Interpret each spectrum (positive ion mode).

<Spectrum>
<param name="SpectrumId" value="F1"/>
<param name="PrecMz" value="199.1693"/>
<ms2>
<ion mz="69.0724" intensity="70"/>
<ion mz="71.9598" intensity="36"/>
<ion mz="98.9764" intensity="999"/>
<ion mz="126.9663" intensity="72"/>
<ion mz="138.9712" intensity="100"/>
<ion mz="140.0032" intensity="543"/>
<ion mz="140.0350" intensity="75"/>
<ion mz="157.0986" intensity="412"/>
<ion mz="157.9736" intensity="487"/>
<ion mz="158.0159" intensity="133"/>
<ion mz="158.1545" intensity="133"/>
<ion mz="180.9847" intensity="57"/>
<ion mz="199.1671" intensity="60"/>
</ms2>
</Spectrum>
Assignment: Tentative composition C12H23O2+. May be an in-source fragment. Some main peaks are unassigned, so the spectrum may be mixed. tR 4.0 min.

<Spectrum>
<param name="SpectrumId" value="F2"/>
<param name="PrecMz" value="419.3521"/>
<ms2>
<ion mz="81.0772" intensity="10"/>
<ion mz="121.1007" intensity="8" annotation="C9H13+"/>
<ion mz="125.0608" intensity="60" annotation="C7H9O2+"/>
<ion mz="141.0565" intensity="16"/>
<ion mz="149.0245" intensity="16"/>
<ion mz="153.0545" intensity="120" annotation="C8H9O3+"/>
<ion mz="155.0724" intensity="9"/>
<ion mz="161.1348" intensity="9"/>
<ion mz="167.0720" intensity="19"/>
<ion mz="175.1133" intensity="11"/>
<ion mz="193.1206" intensity="10"/>
<ion mz="195.1056" intensity="12"/>
<ion mz="233.1548" intensity="9" annotation="C15H21O2+"/>
<ion mz="279.1997" intensity="12"/>
<ion mz="293.2211" intensity="19"/>
<ion mz="307.2242" intensity="10"/>
<ion mz="335.2568" intensity="12" annotation="C21H35O3+"/>
<ion mz="363.3041" intensity="22"/>
<ion mz="373.3419" intensity="28"/>
<ion mz="391.3580" intensity="102" annotation="C26H47O2+"/>
<ion mz="401.3380" intensity="68"/>
<ion mz="419.3522" intensity="999" annotation="precursor"/>
</ms2>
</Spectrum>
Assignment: Tentative composition C27H47O3+. May be an in-source fragment. tR 5.7 min.

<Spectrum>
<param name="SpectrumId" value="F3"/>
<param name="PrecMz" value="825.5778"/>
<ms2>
<ion mz="184.0737" intensity="69" annotation="C5H15NO4P+"/>
<ion mz="185.0760" intensity="13"/>
<ion mz="207.9952" intensity="10"/>
<ion mz="339.2889" intensity="14" annotation="C21H39O3+"/>
<ion mz="341.3035" intensity="9"/>
<ion mz="342.3113" intensity="17"/>
<ion mz="354.3095" intensity="20"/>
<ion mz="599.5046" intensity="10"/>
<ion mz="603.5374" intensity="39"/>
<ion mz="604.5289" intensity="11"/>
<ion mz="625.5209" intensity="32"/>
<ion mz="626.5253" intensity="145" annotation="C37H73NO4P+"/>
<ion mz="628.5354" intensity="21"/>
<ion mz="629.5500" intensity="19"/>
<ion mz="630.5463" intensity="51" annotation="C40H72NO4+"/>
<ion mz="639.5376" intensity="40"/>
<ion mz="640.5388" intensity="311"/>
<ion mz="653.5486" intensity="69"/>
<ion mz="807.5700" intensity="12"/>
<ion mz="807.6092" intensity="21"/>
<ion mz="822.9348" intensity="30"/>
<ion mz="825.5743" intensity="999" annotation="precursor"/>
</ms2>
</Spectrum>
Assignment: Tentative composition C45H82N2O9P+. tR 5.9 min.

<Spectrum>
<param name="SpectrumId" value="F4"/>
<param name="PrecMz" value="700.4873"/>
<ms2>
<ion mz="146.9858" intensity="98"/>
<ion mz="184.0733" intensity="141"/>
<ion mz="195.0371" intensity="290"/>
<ion mz="196.0394" intensity="37"/>
<ion mz="229.1731" intensity="53"/>
<ion mz="495.4290" intensity="19"/>
<ion mz="495.4472" intensity="58" annotation="C34H57NO+•"/>
<ion mz="599.4974" intensity="21"/>
<ion mz="640.1501" intensity="43"/>
<ion mz="641.4196" intensity="277" annotation="C33H63NaO8P+"/>
<ion mz="682.4732" intensity="69"/>
<ion mz="700.4899" intensity="999" annotation="precursor"/>
</ms2>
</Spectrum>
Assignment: C36H72NNaO8P+; most likely C36H72NO8P as [M+Na]+. No structure assigned. Likely class: Glycerophospholipids. This scan alone may not settle the call. tR 5.3 min.

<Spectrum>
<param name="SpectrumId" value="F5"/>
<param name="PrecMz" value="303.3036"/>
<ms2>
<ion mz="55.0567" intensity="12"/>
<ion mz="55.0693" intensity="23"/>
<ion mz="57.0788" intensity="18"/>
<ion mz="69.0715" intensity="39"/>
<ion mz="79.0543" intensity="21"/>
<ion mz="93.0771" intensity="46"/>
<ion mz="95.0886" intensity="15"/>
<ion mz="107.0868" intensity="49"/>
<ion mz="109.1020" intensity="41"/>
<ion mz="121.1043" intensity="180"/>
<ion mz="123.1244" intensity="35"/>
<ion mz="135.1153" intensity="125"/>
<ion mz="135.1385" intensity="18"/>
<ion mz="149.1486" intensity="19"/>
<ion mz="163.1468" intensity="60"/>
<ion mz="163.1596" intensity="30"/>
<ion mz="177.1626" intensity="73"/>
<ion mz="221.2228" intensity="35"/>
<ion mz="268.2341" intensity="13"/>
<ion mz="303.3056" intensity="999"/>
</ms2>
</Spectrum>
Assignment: Tentative composition C22H39+. This scan alone may not settle the call. tR 4.5 min.

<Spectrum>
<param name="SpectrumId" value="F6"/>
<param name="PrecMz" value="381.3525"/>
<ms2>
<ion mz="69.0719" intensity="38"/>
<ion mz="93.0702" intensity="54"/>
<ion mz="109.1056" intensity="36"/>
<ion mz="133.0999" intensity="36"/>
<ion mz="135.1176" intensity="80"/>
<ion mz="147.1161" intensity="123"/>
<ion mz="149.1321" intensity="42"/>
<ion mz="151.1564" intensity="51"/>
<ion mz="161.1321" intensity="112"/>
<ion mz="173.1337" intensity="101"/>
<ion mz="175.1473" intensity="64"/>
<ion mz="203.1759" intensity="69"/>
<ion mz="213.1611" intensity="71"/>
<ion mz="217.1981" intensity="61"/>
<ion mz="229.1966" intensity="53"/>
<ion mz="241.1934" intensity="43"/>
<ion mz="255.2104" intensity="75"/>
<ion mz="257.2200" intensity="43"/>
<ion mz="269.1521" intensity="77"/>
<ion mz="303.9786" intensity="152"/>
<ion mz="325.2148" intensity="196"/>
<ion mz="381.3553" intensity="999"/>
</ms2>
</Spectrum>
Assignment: Tentative composition C28H45+. tR 5.7 min.

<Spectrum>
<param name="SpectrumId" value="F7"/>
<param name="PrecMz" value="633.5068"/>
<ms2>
<ion mz="179.1422" intensity="86"/>
<ion mz="277.2150" intensity="62" annotation="C18H29O2+"/>
<ion mz="339.2902" intensity="129" annotation="C21H39O3+"/>
<ion mz="351.2567" intensity="75"/>
<ion mz="615.4985" intensity="999" annotation="C39H67O5+"/>
<ion mz="616.1830" intensity="52"/>
<ion mz="633.5033" intensity="209" annotation="precursor"/>
</ms2>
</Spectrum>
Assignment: Tentative composition C39H69O6+. tR 6.0 min.

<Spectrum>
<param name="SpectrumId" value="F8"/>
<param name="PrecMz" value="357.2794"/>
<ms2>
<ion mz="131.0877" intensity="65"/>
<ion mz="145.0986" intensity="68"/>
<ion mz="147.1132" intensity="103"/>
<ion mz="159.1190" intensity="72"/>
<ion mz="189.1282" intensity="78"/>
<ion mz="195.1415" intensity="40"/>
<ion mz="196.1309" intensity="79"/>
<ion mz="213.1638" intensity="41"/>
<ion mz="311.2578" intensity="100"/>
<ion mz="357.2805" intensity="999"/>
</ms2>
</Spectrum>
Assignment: Tentative composition C24H37O2+. This ion alone may not settle the call. tR 4.2 min.

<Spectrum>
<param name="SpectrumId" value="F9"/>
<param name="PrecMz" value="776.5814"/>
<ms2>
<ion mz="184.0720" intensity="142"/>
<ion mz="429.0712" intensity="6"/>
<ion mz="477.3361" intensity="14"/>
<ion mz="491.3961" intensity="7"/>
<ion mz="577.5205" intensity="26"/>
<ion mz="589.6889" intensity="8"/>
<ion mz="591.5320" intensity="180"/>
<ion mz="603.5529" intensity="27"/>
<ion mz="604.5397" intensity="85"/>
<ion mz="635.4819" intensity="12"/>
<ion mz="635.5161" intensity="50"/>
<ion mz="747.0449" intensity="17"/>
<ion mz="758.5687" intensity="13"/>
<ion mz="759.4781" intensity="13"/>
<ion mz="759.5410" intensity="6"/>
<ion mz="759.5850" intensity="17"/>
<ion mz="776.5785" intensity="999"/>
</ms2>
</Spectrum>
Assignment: Reads as siloxane background ion. This scan alone may not settle the call. tR 6.0 min.

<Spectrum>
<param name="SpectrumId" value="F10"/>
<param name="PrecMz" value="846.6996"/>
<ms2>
<ion mz="184.0734" intensity="170" annotation="C5H15NO4P+"/>
<ion mz="661.6097" intensity="40"/>
<ion mz="705.5852" intensity="42" annotation="C40H82O7P+"/>
<ion mz="788.6187" intensity="999" annotation="C44H87NO8P+"/>
</ms2>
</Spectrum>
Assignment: A weak lead: PC 40:0, C48H96NO8P, [M+H]+. tR 7.2 min.

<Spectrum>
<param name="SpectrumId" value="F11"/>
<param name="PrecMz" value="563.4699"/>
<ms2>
<ion mz="95.0865" intensity="24"/>
<ion mz="161.1338" intensity="64" annotation="C12H17+"/>
<ion mz="245.2261" intensity="78" annotation="C18H29+"/>
<ion mz="250.2549" intensity="40"/>
<ion mz="262.2514" intensity="41"/>
<ion mz="263.2517" intensity="27"/>
<ion mz="263.2590" intensity="95"/>
<ion mz="265.2720" intensity="82"/>
<ion mz="283.2309" intensity="98"/>
<ion mz="283.2801" intensity="42"/>
<ion mz="337.2744" intensity="238" annotation="C21H37O3+"/>
<ion mz="471.4191" intensity="127" annotation="C32H55O2+"/>
<ion mz="489.4417" intensity="55"/>
<ion mz="545.4573" intensity="654" annotation="C35H61O4+"/>
<ion mz="545.5225" intensity="135"/>
<ion mz="563.4655" intensity="999" annotation="precursor"/>
</ms2>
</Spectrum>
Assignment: C35H63O5+; most likely C35H62O5 as [M+H]+. No structure assigned. Likely class: Glycerolipids. tR 6.5 min.

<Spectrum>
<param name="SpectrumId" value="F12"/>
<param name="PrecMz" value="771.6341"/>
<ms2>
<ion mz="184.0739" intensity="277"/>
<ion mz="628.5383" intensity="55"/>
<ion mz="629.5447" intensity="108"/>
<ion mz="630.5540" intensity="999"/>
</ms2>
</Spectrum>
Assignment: Tentative composition C44H88N2O6P+. tR 7.0 min.

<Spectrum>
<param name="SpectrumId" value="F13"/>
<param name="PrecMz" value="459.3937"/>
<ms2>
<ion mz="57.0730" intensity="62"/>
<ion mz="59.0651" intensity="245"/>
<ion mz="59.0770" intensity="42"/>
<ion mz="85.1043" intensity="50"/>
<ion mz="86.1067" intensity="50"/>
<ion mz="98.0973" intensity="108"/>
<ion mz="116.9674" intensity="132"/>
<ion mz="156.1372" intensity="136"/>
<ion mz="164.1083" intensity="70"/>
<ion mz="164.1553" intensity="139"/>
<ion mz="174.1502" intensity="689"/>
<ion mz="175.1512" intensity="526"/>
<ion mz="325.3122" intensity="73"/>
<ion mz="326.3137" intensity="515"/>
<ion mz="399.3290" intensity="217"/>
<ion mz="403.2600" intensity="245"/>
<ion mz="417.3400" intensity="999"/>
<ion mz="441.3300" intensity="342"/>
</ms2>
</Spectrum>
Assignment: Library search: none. No confident formula. Low-mass fragments fit 174.1502 C9H20NO2+, 164.1083 C10H14NO+, 98.0973 C6H12N+. tR 5.0 min.

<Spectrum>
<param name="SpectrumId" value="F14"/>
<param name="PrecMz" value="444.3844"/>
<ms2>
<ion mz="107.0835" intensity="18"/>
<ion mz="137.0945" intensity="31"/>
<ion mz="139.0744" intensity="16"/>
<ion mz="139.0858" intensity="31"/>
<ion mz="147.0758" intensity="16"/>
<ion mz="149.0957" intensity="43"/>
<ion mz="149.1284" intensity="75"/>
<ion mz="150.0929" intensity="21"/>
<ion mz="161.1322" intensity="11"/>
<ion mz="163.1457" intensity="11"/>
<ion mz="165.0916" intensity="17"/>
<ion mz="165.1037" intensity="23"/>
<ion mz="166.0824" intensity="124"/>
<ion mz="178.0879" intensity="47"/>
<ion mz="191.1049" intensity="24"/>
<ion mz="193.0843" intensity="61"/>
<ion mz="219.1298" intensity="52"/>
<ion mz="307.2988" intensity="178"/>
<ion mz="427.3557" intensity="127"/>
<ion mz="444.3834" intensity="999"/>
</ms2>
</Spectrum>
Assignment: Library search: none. No confident formula. Neutral losses: NH3 to 427.3557. Low-mass fragments fit 161.1322 C12H17+, 149.1284 C6H17N2O2+, 147.0758 C5H11N2O3+. tR 5.0 min.

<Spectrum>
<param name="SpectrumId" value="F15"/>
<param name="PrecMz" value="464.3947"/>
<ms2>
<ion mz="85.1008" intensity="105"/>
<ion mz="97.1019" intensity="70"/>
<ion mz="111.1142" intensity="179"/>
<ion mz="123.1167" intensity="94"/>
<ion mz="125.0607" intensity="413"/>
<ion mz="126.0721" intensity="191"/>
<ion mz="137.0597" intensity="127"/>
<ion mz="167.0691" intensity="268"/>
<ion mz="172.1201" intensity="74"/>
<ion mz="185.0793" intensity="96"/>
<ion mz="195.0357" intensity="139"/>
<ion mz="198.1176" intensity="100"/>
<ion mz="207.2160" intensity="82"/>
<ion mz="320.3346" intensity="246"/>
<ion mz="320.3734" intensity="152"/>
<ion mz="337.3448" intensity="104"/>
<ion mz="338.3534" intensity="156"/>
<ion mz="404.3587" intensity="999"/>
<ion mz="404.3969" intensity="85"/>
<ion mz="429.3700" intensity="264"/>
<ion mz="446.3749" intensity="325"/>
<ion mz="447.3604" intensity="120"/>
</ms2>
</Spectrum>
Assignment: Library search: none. No confident formula. Low-mass fragments fit 125.0607 C7H9O2+, 123.1167 C9H15+, 97.1019 C7H13+, 85.1008 C6H13+. tR 4.9 min.

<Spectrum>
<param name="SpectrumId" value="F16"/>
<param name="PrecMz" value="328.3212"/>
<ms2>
<ion mz="57.0747" intensity="31"/>
<ion mz="69.0795" intensity="85"/>
<ion mz="93.0713" intensity="36"/>
<ion mz="97.1031" intensity="32"/>
<ion mz="121.1020" intensity="104" annotation="C9H13+"/>
<ion mz="123.1191" intensity="39"/>
<ion mz="135.1167" intensity="103" annotation="C10H15+"/>
<ion mz="149.1330" intensity="58" annotation="C11H17+"/>
<ion mz="151.1450" intensity="33"/>
<ion mz="153.1236" intensity="60"/>
<ion mz="247.2420" intensity="252" annotation="C18H31+"/>
<ion mz="265.2538" intensity="284" annotation="C18H33O+"/>
<ion mz="311.2947" intensity="999" annotation="C20H39O2+"/>
<ion mz="328.3243" intensity="233" annotation="precursor"/>
</ms2>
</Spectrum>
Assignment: Likely the lipid FA 18:1 ethyl ester (C20H38O2, [M+NH4]+). tR 5.3 min.

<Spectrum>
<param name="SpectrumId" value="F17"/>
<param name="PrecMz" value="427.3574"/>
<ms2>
<ion mz="83.0905" intensity="27"/>
<ion mz="137.0966" intensity="17"/>
<ion mz="165.0910" intensity="478" annotation="C10H13O2+"/>
<ion mz="175.1699" intensity="39" annotation="C10H23O2+"/>
<ion mz="177.0928" intensity="34"/>
<ion mz="191.1065" intensity="15"/>
<ion mz="203.1079" intensity="42" annotation="C13H15O2+"/>
<ion mz="203.1489" intensity="63"/>
<ion mz="205.1183" intensity="31"/>
<ion mz="205.1234" intensity="149" annotation="C13H17O2+"/>
<ion mz="231.1417" intensity="128"/>
<ion mz="301.2226" intensity="38"/>
<ion mz="345.2857" intensity="109"/>
<ion mz="371.2885" intensity="28"/>
<ion mz="427.3596" intensity="999" annotation="precursor"/>
</ms2>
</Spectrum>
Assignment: Tentative composition C29H47O2+. This ion alone may not settle the call. tR 6.5 min.

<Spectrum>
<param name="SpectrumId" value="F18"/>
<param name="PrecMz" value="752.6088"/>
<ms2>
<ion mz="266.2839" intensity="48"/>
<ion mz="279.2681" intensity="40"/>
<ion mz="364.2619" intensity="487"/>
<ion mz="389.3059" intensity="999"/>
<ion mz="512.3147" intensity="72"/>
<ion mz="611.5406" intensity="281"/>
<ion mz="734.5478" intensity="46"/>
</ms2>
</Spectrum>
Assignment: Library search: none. Formula candidates: C44H82NO8+ (score 0.25, explains 84%). tR 7.1 min.

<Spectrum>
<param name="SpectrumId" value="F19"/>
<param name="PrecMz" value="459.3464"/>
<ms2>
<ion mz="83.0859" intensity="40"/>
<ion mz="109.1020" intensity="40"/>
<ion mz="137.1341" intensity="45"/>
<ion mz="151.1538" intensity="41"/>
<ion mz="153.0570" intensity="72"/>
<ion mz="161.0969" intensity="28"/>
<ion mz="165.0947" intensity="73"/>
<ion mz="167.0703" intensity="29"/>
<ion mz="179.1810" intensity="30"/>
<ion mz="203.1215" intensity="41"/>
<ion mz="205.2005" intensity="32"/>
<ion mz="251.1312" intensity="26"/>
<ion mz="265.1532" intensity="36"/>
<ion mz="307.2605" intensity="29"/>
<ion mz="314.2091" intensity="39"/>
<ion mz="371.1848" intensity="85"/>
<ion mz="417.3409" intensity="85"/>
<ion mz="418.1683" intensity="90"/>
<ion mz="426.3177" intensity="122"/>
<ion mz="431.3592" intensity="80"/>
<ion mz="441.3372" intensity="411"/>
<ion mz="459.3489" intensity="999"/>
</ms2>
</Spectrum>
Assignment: Tentative composition C29H47O4+. tR 3.8 min.

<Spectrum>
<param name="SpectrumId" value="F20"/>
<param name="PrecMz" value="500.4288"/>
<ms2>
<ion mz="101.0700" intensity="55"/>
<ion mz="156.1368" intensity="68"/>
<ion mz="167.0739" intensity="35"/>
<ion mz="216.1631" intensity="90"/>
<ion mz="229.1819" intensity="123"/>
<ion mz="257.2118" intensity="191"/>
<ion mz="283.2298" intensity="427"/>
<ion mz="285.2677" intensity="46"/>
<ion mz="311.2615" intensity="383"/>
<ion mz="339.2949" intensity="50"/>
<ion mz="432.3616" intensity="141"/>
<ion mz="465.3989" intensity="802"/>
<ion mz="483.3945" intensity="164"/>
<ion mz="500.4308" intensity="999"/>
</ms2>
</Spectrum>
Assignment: Tentative composition C29H58NO5+. This scan alone may not settle the call. tR 5.5 min.

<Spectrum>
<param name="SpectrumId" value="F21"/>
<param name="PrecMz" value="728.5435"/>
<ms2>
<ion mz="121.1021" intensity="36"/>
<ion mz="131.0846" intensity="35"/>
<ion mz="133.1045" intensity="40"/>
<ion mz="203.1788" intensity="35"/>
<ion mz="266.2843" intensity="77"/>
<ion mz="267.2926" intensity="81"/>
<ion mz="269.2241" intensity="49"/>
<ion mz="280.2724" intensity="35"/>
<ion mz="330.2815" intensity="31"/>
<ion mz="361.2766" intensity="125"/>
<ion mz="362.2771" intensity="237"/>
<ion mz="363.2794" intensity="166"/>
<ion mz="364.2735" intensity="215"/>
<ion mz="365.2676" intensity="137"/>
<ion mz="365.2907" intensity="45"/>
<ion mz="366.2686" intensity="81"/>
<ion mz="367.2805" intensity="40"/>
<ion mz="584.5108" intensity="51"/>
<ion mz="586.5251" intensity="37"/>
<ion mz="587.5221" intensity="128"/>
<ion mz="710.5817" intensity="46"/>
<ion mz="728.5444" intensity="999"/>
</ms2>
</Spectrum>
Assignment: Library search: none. No confident formula. Neutral losses: C2H8NO4P to 587.5221. Low-mass fragments fit 121.1021 C9H13+. tR 6.7 min.

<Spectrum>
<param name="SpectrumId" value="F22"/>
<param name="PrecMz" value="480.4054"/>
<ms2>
<ion mz="125.0624" intensity="41"/>
<ion mz="139.0779" intensity="74"/>
<ion mz="155.0708" intensity="56" annotation="C8H11O3+"/>
<ion mz="167.0681" intensity="58"/>
<ion mz="177.0911" intensity="162" annotation="C11H13O2+"/>
<ion mz="181.0827" intensity="33"/>
<ion mz="217.1206" intensity="39"/>
<ion mz="361.2711" intensity="31"/>
<ion mz="399.3599" intensity="193"/>
<ion mz="403.3535" intensity="115"/>
<ion mz="417.3766" intensity="128"/>
<ion mz="427.3524" intensity="124"/>
<ion mz="445.3705" intensity="763" annotation="C29H49O3+"/>
<ion mz="447.4116" intensity="35"/>
<ion mz="461.8876" intensity="35"/>
<ion mz="462.3698" intensity="62"/>
<ion mz="463.3787" intensity="999" annotation="C29H51O4+"/>
<ion mz="480.4034" intensity="139" annotation="precursor"/>
</ms2>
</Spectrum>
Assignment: Tentative composition C29H54NO4+. This ion alone may not settle the call. tR 5.3 min.

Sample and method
Organism listed for the study: Homo sapiens/Rattus norvegicus
Study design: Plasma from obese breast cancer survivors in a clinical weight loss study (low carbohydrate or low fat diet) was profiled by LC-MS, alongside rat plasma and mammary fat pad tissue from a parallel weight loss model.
This injection: method: QTOF positive mode
Title: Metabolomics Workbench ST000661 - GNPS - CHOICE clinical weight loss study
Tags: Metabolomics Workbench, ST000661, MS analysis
